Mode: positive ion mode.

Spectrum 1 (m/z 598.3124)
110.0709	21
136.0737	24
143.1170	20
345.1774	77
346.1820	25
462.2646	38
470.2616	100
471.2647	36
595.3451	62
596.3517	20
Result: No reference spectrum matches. No confident formula. Low-mass fragments fit 143.1170 C7H15N2O+. Elutes at 4.2 min.

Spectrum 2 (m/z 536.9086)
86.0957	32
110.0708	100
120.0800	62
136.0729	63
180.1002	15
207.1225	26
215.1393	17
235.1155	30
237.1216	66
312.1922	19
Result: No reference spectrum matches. No confident formula. Low-mass fragments fit 120.0800 C8H10N+, 86.0957 C5H12N+. Elutes at 3.5 min.

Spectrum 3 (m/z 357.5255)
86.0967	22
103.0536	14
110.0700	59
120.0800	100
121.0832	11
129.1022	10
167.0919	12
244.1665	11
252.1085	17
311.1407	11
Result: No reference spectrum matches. No confident formula. Low-mass fragments fit 120.0800 C8H10N+, 110.0700 C5H8N3+, 103.0536 C8H7+, 86.0967 C5H12N+. Elutes at 2.9 min.

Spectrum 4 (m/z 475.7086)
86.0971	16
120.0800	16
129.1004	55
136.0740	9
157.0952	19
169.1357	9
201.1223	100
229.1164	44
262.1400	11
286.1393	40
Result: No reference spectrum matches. No confident formula. Low-mass fragments fit 120.0800 C8H10N+. Elutes at 2.6 min.

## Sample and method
Organism: Mus musculus
Mass spectrometer: impact
Method: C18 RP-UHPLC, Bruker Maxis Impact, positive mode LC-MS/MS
Tags: GNPS, Metabolomics, mus musculus
